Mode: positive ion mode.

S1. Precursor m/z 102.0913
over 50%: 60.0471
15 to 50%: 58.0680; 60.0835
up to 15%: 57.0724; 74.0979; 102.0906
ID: Tentative composition C5H12NO+. Retention 632 s.

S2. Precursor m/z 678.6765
over 50%: 643.6358 [C44H83O2+ (loss of H2O + NH3)]
up to 15%: 360.3521; 361.3552; 362.3577; 363.3610; 640.6278; 641.6292; 642.6337; 678.6743 [C44H88NO3+ precursor]
ID: Tentative composition C44H88NO3+. Confidence 0.65. Retention 550 s.

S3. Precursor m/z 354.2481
over 50%: 337.2205 [C16H33O7+ (loss of NH3)]; 354.2487 [C16H36NO7+ precursor]
15 to 50%: 59.0518; 309.2274 [C15H33O6+ (loss of CH3NO)]
up to 15%: 87.0460; 117.0904; 175.1336 [C9H19O3+]; 203.1338; 273.2520; 319.2604; 337.2830
ID: C16H36NO7+; most likely C16H32O7 as [M+NH4]+. No structure assigned. Confidence 0.90. Retention 1042 s.
Candidates for C16H32O7 [M+NH4]+, with the chance of each: CC(O)COC(C)COC(C)COC(C)COC(C)COC=O (in silico): 0.09; O=COCCCOCCCOCCCOCCCOCCCO (in silico): 0.05; none of these: 0.86

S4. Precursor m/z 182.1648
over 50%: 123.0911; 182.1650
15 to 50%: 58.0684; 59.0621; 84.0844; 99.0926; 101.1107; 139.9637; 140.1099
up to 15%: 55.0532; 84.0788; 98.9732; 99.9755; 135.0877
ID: Neutral losses: C3H9N to 123.0911. Low-mass fragments fit 99.0926 C5H11N2+, 55.0532 C4H7+. Retention 584 s.

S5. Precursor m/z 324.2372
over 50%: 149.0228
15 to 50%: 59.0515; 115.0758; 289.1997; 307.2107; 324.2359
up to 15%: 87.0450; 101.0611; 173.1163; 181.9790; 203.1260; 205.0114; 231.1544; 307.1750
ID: Neutral losses: NH3 to 307.2107, H2O + NH3 to 289.1997. Low-mass fragments fit 87.0450 C4H7O2+. Retention 664 s.

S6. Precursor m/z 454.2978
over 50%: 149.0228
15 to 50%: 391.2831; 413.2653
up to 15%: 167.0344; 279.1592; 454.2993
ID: Ranked ion formulas (unconfirmed): C28H40NO4+, score 0.25. Retention 593 s.

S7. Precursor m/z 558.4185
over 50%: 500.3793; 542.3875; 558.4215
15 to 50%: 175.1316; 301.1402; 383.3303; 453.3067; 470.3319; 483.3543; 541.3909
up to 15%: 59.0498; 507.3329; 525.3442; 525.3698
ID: Neutral losses: NH3 to 541.3909. Low-mass fragments fit 59.0498 C3H7O+. Retention 583 s.

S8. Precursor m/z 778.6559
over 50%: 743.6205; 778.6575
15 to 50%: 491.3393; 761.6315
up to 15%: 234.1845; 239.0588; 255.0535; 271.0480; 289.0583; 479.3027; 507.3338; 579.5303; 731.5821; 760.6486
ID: Neutral losses: NH3 to 761.6315, H2O + NH3 to 743.6205. Retention 588 s.

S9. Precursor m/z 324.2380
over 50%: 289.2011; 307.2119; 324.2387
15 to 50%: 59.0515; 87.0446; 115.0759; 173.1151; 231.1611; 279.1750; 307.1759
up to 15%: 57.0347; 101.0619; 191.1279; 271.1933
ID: Ranked ion formulas (unconfirmed): C15H34NO6+, score 0.61. Assuming C15H34NO6+: fragments: 307.2119 C15H31O6+, 289.2011 C15H29O5+, 191.1279 C9H19O4+, 115.0759 C6H11O2+, 87.0446 C4H7O2+, 57.0347 C3H5O+. Neutral losses: NH3 to 307.2119, H2O + NH3 to 289.2011. Retention 579 s.

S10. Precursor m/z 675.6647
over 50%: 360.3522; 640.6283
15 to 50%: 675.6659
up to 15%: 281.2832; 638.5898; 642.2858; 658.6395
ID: Neutral losses: NH3 to 658.6395, H2O + NH3 to 640.6283. Retention 548 s.

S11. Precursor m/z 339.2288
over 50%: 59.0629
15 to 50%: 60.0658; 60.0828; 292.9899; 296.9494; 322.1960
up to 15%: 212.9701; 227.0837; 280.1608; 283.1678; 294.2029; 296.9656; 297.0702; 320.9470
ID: Neutral losses: C4H8 to 283.1678. Retention 713 s.

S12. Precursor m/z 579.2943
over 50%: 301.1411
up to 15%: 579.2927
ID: Tentative composition C32H44NaO8+. This scan alone may not settle the call. Confidence 0.87. Retention 599 s.

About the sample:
Organism or sample type: Mus musculus
Run details: material: lipid standards; run type: standard; method: QTOF positive mode
Dataset: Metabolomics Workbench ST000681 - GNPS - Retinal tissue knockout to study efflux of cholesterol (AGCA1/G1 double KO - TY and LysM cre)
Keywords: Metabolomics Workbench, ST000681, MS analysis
